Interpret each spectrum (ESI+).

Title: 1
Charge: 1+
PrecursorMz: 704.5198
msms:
  - [686.516, 8]
  - [685.491, 7]
  - [648.341, 5]
  - [640.467, 2]
  - [633.855, 7]
  - [618.464, 8, "C37H65NO4P+"]
  - [185.128, 5]
  - [184.031, 100]
Interpretation: Tentative composition C38H75NO8P+. Estimated probability 0.71. RT 2683 s.

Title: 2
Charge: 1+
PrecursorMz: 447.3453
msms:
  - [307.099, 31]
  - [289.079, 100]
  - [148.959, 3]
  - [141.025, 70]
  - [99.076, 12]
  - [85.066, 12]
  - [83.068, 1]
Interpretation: Tentative composition C28H47O4+. This scan alone may not settle the call. Some main peaks are unassigned, so the spectrum may be mixed. RT 2685 s.

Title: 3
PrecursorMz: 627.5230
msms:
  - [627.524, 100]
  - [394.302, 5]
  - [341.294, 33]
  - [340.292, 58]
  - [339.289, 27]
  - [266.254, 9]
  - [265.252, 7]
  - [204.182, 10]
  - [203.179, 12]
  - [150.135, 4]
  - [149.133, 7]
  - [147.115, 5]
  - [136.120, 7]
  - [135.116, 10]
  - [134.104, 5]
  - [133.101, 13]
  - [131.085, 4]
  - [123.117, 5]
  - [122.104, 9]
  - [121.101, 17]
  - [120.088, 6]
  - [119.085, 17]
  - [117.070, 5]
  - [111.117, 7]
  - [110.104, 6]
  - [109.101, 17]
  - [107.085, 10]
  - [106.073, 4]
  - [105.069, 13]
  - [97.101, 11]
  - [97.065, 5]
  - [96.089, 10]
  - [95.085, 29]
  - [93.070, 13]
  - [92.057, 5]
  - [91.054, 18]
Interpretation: Low-mass fragments fit 149.133 C11H17+, 135.116 C10H15+, 133.101 C10H13+, 131.085 C10H11+, 123.117 C9H15+, 121.101 C9H13+, 119.085 C9H11+, 117.070 C9H9+, 111.117 C8H15+, 109.101 C8H13+, 107.085 C8H11+, 105.069 C8H9+, 97.101 C7H13+, 97.065 C6H9O+, 95.085 C7H11+, 93.070 C7H9+, 91.054 C7H7+. Possible markers: 91.054 (benzyl or tropylium). RT 2685 s.

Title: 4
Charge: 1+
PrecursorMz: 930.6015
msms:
  - [843.480, 3]
  - [768.458, 2]
  - [648.255, 2]
  - [626.278, 1]
  - [625.518, 47]
  - [486.208, 1]
  - [485.203, 2]
  - [463.222, 1]
  - [393.297, 3]
  - [339.289, 45, "C21H39O3+"]
  - [304.999, 4]
  - [287.993, 15]
  - [286.990, 100]
  - [269.226, 2]
  - [268.979, 3]
  - [265.252, 6, "C18H33O+"]
  - [247.243, 2]
  - [203.179, 8, "C15H23+"]
  - [161.132, 1]
  - [149.132, 2]
  - [147.116, 2]
  - [137.132, 2]
  - [135.117, 3]
  - [133.101, 3]
  - [131.085, 2]
  - [123.117, 2]
  - [121.101, 4, "C9H13+"]
  - [119.085, 6, "C9H11+"]
  - [117.070, 2]
  - [109.101, 4, "C8H13+"]
  - [107.085, 3]
  - [105.070, 3]
  - [97.101, 2]
  - [95.085, 7, "C7H11+"]
  - [93.070, 2]
  - [91.054, 3]
Interpretation: Tentatively the lipid PI 40:5 (C49H85O13P, [M+NH4]+). Estimated probability 0.53. RT 2687 s.

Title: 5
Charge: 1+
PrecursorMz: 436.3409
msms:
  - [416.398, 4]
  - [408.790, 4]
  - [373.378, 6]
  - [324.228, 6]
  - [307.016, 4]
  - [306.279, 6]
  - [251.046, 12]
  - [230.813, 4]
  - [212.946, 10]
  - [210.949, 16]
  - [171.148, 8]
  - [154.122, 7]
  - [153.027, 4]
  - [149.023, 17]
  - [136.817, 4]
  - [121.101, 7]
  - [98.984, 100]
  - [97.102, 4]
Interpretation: Tentative composition C26H46NO4+. This scan alone may not settle the call. Some main peaks are unassigned, so the spectrum may be mixed. RT 2689 s.

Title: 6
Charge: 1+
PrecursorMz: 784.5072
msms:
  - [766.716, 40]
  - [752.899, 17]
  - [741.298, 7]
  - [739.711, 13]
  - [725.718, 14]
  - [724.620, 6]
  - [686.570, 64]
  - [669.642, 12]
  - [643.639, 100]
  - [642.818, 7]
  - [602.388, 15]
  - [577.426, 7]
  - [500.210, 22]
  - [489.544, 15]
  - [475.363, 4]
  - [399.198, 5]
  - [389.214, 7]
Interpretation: Tentative composition C42H75NO10P+. This scan alone may not settle the call. Some main peaks are unassigned, so the spectrum may be mixed. RT 2696 s.

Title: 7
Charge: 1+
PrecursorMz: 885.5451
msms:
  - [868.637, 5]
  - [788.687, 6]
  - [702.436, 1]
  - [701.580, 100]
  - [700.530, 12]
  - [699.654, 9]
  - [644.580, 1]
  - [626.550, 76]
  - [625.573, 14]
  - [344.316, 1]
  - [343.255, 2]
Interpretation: Tentative composition C47H82O13P+. This scan alone may not settle the call. RT 2712 s.

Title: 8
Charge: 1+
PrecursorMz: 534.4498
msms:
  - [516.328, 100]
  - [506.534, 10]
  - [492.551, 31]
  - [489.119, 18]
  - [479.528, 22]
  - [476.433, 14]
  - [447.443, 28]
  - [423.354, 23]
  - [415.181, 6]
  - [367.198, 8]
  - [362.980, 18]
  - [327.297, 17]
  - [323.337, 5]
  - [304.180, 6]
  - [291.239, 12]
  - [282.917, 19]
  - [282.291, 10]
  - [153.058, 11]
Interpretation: Tentative composition C33H60NO4+. This scan alone may not settle the call. RT 2717 s.

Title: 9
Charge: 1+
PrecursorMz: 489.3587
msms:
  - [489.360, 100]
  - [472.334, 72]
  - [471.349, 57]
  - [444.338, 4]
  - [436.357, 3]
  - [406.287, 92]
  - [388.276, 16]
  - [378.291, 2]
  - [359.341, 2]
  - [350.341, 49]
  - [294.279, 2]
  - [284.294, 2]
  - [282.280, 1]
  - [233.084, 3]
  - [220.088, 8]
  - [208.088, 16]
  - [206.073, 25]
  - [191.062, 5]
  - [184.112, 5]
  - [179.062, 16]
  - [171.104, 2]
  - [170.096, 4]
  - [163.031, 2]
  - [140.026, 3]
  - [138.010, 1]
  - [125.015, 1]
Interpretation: Precursor loses NH3 to 472.334, H2O to 471.349. Candidate ion formulas, none certain: C30H50ClN2O+ 0.27. RT 2721 s.

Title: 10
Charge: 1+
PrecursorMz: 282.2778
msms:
  - [282.279, 100, "C18H36NO+ precursor"]
  - [265.252, 34, "C18H33O+"]
  - [247.242, 38, "C18H31+"]
  - [226.216, 3, "C14H28NO+"]
  - [212.200, 3, "C13H26NO+"]
  - [198.185, 4, "C12H24NO+"]
  - [191.179, 4]
  - [184.169, 3, "C11H22NO+"]
  - [181.158, 2, "C12H21O+"]
  - [177.163, 6]
  - [170.154, 4, "C10H20NO+"]
  - [167.143, 3, "C11H19O+"]
  - [165.163, 3, "C12H21+"]
  - [163.148, 8]
  - [156.138, 5, "C9H18NO+"]
  - [153.127, 4, "C10H17O+"]
  - [151.148, 4, "C11H19+"]
  - [149.132, 11, "C11H17+"]
  - [142.122, 7, "C8H16NO+"]
  - [139.111, 5, "C9H15O+"]
  - [137.132, 4, "C10H17+"]
  - [135.117, 13, "C10H15+"]
  - [128.107, 10, "C7H14NO+"]
  - [125.132, 3, "C9H17+"]
  - [125.096, 5, "C8H13O+"]
  - [123.117, 5, "C9H15+"]
  - [121.101, 8, "C9H13+"]
  - [114.091, 12, "C6H12NO+"]
  - [111.117, 11, "C8H15+"]
  - [111.080, 6, "C7H11O+"]
  - [109.101, 9, "C8H13+"]
  - [107.085, 4, "C8H11+"]
  - [100.076, 7, "C5H10NO+"]
  - [97.101, 17, "C7H13+"]
  - [97.065, 5, "C6H9O+"]
  - [95.085, 11, "C7H11+"]
Interpretation: Tentatively the lipid FA 18:1 amide (C18H35NO, [M+H]+). Estimated probability 0.50. RT 2731 s.

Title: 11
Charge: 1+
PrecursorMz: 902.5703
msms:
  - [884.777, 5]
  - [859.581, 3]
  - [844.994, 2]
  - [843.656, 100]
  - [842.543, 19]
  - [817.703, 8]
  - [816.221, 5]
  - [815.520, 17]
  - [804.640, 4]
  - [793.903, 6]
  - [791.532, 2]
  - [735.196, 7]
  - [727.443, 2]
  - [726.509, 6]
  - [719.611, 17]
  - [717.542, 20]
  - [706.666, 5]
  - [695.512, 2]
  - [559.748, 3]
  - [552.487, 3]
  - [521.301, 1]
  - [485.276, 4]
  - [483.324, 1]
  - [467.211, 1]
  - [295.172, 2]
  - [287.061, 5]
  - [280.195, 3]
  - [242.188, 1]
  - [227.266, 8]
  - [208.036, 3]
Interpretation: Tentative composition C47H85NO13P+. This scan alone may not settle the call. Some main peaks are unassigned, so the spectrum may be mixed. RT 2732 s.

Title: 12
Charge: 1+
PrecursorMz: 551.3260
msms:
  - [495.264, 10, "C30H40O4P+"]
  - [439.202, 100, "C26H32O4P+"]
  - [383.140, 39, "C22H24O4P+"]
  - [327.077, 6, "C18H16O4P+"]
Interpretation: [M+H]+ of C34H47O4P; best candidate, uncertain: bis(2,4-ditert-butylphenyl) phenyl phosphate, CC(C)(C)c1ccc(OP(=O)(Oc2ccccc2)Oc2ccc(C(C)(C)C)cc2C(C)(C)C)c(C(C)(C)C)c1. Estimated probability 0.55. RT 2733 s.
Structure candidates for C34H47O4P [M+H]+, most likely first: bis(2,4-ditert-butylphenyl) phenyl phosphate, CC(C)(C)c1ccc(OP(=O)(Oc2ccccc2)Oc2ccc(C(C)(C)C)cc2C(C)(C)C)c(C(C)(C)C)c1 0.55; none of these 0.45

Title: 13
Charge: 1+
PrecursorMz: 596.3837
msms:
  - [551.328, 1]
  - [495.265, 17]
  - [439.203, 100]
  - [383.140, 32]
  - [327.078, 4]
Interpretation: Candidate ion formulas, none certain: C36H55NO4P+ 0.21. RT 2733 s.

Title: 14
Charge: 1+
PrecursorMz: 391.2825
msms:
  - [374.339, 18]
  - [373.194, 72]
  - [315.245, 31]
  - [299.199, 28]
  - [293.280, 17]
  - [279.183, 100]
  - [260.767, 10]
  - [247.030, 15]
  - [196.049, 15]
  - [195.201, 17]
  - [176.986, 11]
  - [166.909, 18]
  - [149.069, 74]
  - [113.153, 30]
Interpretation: Tentative composition C24H39O4+. This scan alone may not settle the call. RT 2735 s.

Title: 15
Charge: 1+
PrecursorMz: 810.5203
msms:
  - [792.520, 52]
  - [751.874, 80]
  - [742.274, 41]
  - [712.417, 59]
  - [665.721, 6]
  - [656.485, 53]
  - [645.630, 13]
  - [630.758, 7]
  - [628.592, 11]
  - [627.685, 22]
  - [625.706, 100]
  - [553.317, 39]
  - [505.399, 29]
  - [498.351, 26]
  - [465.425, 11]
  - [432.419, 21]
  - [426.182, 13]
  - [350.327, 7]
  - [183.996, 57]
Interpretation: Tentative composition C44H77NO10P+. This scan alone may not settle the call. RT 2751 s.

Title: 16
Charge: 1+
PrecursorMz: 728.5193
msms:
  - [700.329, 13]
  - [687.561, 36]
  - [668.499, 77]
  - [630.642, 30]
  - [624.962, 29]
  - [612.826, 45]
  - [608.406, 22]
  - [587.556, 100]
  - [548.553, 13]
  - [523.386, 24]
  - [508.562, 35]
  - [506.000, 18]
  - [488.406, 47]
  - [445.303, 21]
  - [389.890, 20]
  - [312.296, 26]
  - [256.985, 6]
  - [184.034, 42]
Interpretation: Tentative composition C40H75NO8P+. This scan alone may not settle the call. RT 2758 s.

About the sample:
Species: Mus musculus
Instrument: LTQ Orbitrap Velos
Strain: C57BL/6J
Material: brain cortex
Extract: MPLEx chloroform/methanol, lipid phase
Time: 6 days
Method: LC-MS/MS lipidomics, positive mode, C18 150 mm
Treatment: mock (PBS)
Data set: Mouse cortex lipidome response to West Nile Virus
